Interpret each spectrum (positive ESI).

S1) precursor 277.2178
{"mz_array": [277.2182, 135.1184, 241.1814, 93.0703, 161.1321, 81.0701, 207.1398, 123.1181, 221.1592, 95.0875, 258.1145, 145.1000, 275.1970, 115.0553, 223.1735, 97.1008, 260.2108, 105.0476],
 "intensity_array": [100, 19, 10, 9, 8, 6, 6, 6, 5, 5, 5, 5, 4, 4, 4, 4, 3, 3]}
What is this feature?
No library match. No confident formula. Fragments with one fitting formula: 135.1184 C10H15+, 123.1181 C9H15+, 97.1008 C7H13+, 93.0703 C7H9+, 81.0701 C6H9+. RT = 3.6 min

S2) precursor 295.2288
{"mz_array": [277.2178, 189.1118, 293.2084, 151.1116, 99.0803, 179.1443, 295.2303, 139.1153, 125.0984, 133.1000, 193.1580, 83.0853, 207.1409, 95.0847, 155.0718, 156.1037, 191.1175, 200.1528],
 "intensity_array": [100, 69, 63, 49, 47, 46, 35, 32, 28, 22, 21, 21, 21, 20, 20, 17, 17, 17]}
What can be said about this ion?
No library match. No confident formula. Losses from the precursor: H2O to 277.2178. Fragments with one fitting formula: 83.0853 C6H11+. RT = 3.6 min

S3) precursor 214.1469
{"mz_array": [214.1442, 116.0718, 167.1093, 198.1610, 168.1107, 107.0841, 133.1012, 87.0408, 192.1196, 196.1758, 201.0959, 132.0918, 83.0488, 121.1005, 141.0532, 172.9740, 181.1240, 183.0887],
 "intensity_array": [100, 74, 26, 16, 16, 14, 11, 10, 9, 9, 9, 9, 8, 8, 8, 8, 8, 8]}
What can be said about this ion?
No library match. No confident formula. Fragments with one fitting formula: 116.0718 C5H10NO2+. RT = 3.6 min

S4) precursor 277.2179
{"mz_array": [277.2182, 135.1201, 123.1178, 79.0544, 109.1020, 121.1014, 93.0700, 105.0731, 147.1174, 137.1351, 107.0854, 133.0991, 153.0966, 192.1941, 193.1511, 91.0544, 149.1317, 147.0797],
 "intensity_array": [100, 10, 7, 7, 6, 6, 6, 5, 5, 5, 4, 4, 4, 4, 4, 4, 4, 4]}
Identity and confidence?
Best ion formula, uncertain: C18H29O2+. RT = 3.6 min.
Annotated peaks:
- 79.0544 = C6H7+ loss of C12H22O2
- 91.0544 = C7H7+ loss of C11H22O2
- 93.0700 = C7H9+ loss of C11H20O2
- 107.0854 = C8H11+ loss of C10H18O2
- 109.1020 = C8H13+ loss of C10H16O2
- 121.1014 = C9H13+ loss of C9H16O2
- 123.1178 = C9H15+ loss of C9H14O2
- 147.0797 = C10H11O+ loss of C8H18O
- 147.1174 = C11H15+ loss of C7H14O2
- 149.1317 = C11H17+ loss of C7H12O2
- 277.2182 = precursor

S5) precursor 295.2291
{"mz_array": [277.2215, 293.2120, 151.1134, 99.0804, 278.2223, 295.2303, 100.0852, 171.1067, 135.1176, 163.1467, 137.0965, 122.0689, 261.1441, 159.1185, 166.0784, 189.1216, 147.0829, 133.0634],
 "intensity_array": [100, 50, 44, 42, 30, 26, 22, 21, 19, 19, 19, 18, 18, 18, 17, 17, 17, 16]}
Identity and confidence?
Best ion formula, uncertain: C18H31O3+. A better scan would help confirm this. RT = 3.6 min

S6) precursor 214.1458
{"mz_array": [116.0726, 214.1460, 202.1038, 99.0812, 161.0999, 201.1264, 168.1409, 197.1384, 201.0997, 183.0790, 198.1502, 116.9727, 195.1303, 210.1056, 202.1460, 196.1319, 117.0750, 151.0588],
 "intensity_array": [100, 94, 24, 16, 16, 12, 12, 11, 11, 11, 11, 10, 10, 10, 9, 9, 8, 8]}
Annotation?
Composition C11H20NO3+; not identified further. A better scan would help confirm this. Much of the strong signal is not assigned to this ion. RT = 3.6 min

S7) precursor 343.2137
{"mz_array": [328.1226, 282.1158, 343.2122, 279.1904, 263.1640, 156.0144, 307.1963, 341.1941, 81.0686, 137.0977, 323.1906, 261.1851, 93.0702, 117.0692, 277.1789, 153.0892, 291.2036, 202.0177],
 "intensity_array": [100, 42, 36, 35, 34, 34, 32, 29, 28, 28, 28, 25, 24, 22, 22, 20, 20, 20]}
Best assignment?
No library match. No confident formula. Fragments with one fitting formula: 93.0702 C7H9+. RT = 3.7 min

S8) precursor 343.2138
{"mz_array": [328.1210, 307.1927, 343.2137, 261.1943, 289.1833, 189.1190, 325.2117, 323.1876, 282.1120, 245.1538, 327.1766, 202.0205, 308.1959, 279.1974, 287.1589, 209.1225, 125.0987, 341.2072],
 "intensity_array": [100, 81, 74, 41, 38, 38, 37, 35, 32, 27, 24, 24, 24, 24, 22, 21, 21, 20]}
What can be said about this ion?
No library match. No confident formula. Losses from the precursor: 2 H2O to 307.1927, 3 H2O to 289.1833, CH2O2 + H2O to 279.1974. RT = 3.7 min

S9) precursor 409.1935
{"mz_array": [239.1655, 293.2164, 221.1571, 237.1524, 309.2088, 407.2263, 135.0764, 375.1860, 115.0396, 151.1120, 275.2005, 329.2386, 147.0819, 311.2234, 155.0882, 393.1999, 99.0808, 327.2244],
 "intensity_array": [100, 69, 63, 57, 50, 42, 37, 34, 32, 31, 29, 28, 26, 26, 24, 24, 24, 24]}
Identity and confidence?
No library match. No confident formula. Losses from the precursor: SO3 to 329.2386. RT = 3.7 min

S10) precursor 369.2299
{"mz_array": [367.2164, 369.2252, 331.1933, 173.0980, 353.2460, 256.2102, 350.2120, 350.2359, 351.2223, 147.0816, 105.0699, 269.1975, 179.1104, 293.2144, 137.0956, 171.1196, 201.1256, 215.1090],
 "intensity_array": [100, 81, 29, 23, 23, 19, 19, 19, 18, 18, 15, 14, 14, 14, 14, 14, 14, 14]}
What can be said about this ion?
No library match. No confident formula. RT = 3.7 min

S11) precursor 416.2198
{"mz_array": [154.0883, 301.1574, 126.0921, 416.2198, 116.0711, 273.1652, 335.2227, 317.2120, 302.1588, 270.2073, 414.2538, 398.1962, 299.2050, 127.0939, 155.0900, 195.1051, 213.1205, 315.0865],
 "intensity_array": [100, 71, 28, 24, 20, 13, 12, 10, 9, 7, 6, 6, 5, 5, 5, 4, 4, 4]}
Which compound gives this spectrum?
Likely formula C22H29N3O5 ([M+H]+, ion C22H30N3O5+). RT = 3.7 min.
Annotated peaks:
- 116.0711 = C5H10NO2+
- 126.0921 = C7H12NO+
- 273.1652 = C21H21+ loss of CH9N3O5
- 317.2120 = C20H29O3+ loss of C2HN3O2
- 416.2198 = precursor

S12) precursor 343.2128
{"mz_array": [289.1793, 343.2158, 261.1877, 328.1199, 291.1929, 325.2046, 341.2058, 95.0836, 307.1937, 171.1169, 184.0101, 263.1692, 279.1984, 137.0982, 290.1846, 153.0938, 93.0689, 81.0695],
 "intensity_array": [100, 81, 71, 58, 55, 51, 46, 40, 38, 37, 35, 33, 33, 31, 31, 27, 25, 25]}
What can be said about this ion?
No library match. No confident formula. Losses from the precursor: H2O to 325.2046, 2 H2O to 307.1937, 3 H2O to 289.1793, CH2O2 + H2O to 279.1984. RT = 3.7 min

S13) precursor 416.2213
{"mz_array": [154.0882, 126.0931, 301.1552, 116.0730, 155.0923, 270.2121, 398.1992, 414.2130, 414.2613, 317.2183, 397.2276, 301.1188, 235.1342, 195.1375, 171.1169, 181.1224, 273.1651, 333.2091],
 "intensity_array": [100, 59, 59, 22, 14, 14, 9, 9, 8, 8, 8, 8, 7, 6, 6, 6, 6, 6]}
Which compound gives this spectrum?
Best ion formula, uncertain: C22H30N3O5+. A better scan would help confirm this. Much of the strong signal is not assigned to this ion. RT = 3.7 min

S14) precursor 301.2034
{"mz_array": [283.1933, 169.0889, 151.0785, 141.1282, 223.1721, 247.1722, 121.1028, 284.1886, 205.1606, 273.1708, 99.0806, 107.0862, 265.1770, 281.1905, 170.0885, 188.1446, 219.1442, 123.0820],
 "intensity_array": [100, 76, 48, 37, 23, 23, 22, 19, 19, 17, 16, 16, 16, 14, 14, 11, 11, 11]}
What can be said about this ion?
Composition C16H29O5+; not identified further. A better scan would help confirm this. RT = 3.7 min

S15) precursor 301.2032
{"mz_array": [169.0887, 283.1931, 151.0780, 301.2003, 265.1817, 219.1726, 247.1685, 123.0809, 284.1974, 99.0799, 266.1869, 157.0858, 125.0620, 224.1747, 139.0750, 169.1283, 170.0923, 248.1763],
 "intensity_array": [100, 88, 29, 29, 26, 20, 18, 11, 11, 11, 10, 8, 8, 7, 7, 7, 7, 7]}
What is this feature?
Likely formula C16H28O5 ([M+H]+, ion C16H29O5+). RT = 3.7 min.
Annotated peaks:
- 99.0799 = C6H11O+
- 123.0809 = C8H11O+ loss of C8H18O4
- 139.0750 = C8H11O2+ loss of C8H18O3
- 157.0858 = C8H13O3+ loss of C8H16O2
- 219.1726 = C15H23O+ loss of CH6O4
- 247.1685 = C16H23O2+ loss of 3 H2O
- 265.1817 = C16H25O3+ loss of 2 H2O
- 283.1931 = C16H27O4+ loss of H2O
- 301.2003 = precursor
Structure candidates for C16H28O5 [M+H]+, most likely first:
- CCCCCC(=O)CCC1C(O)CC(O)C1CCC(=O)O 0.21
- other 0.79

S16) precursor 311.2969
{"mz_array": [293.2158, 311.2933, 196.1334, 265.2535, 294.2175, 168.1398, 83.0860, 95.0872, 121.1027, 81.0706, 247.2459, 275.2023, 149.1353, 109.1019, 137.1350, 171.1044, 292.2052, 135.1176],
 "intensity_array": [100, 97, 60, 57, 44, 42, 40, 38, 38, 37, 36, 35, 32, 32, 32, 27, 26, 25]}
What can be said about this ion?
Best ion formula, uncertain: C20H39O2+. Much of the strong signal is not assigned to this ion. RT = 3.8 min

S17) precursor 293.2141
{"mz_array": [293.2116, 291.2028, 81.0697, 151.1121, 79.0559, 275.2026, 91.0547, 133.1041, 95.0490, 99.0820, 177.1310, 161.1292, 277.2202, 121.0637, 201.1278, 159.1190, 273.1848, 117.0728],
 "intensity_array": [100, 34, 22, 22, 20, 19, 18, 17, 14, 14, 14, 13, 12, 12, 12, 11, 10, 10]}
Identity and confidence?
Best ion formula, uncertain: C18H29O3+. May be an in-source fragment. RT = 3.8 min

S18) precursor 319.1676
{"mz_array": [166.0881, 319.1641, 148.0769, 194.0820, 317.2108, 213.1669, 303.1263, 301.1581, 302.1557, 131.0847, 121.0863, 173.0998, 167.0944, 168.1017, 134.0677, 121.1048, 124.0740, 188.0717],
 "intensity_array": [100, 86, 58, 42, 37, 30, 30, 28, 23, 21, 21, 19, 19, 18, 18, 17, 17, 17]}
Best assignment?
Composition C17H23N2O4+; not identified further. A better scan would help confirm this. RT = 3.8 min

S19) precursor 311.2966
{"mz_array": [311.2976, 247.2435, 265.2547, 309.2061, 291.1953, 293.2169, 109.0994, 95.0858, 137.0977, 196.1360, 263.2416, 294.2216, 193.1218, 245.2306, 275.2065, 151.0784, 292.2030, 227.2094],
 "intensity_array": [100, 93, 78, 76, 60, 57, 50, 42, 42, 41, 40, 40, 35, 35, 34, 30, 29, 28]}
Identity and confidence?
Composition C20H39O2+; not identified further. A better scan would help confirm this. Much of the strong signal is not assigned to this ion. RT = 3.8 min

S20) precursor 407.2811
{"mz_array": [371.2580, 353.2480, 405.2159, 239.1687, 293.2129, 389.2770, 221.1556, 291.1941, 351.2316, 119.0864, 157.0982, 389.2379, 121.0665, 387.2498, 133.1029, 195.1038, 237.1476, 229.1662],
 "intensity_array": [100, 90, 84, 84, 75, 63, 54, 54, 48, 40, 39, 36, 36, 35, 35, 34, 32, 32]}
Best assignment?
Best ion formula, uncertain: C24H39O5+. RT = 3.8 min

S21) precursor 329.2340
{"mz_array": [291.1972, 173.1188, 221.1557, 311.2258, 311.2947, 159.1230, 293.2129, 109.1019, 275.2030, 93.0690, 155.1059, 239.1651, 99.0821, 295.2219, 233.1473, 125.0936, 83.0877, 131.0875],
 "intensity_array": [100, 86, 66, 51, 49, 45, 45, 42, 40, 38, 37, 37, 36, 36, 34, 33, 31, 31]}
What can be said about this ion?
Best ion formula, uncertain: C18H33O5+. A better scan would help confirm this. RT = 3.8 min

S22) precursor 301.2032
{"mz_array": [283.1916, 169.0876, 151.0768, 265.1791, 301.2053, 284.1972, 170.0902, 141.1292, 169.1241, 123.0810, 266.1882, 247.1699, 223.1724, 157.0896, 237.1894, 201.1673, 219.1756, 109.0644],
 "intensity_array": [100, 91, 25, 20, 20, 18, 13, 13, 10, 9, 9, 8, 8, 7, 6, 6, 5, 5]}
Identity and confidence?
Likely formula C16H28O5 ([M+H]+, ion C16H29O5+). RT = 3.8 min.
Annotated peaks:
- 109.0644 = C7H9O+ loss of C9H20O4
- 123.0810 = C8H11O+ loss of C8H18O4
- 151.0768 = C9H11O2+ loss of C7H18O3
- 169.0876 = C9H13O3+ loss of C7H16O2
- 219.1756 = C15H23O+ loss of CH6O4
- 247.1699 = C16H23O2+ loss of 3 H2O
- 265.1791 = C16H25O3+ loss of 2 H2O
- 283.1916 = C16H27O4+ loss of H2O
Structure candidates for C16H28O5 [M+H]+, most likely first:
- CCCCCC(=O)CCC1C(O)CC(O)C1CCC(=O)O 0.21
- other 0.79

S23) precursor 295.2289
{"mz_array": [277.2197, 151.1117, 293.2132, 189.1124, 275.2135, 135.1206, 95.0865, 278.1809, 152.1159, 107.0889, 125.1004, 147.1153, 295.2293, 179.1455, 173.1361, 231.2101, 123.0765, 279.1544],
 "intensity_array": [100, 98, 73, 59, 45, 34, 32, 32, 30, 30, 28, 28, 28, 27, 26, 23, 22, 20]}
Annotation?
Best ion formula, uncertain: C18H31O3+. A better scan would help confirm this. Much of the strong signal is not assigned to this ion. RT = 3.8 min

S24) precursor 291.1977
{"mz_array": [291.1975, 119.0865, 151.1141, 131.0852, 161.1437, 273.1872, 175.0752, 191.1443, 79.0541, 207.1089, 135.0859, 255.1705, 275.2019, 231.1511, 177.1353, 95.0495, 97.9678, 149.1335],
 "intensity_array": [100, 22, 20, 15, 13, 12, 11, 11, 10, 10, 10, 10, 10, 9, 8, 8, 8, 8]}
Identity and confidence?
Best ion formula, uncertain: C18H27O3+. RT = 3.8 min

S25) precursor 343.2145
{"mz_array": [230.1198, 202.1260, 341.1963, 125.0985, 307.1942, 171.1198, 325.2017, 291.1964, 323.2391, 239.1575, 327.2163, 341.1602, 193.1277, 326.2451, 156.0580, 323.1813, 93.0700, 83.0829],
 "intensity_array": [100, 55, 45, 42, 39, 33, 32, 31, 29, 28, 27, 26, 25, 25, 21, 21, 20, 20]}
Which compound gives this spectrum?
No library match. No confident formula. Losses from the precursor: H2O to 325.2017, 2 H2O to 307.1942. Fragments with one fitting formula: 93.0700 C7H9+. RT = 3.8 min

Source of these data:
Source: Mus musculus
Instrument: maXis
Preparation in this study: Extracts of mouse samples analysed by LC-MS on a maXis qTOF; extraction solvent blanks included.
This injection: model: MUP-uPA; genotype: Cd8a knockout
Data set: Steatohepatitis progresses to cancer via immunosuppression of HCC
Tags: HCC, NAFLD, NASH
MassIVE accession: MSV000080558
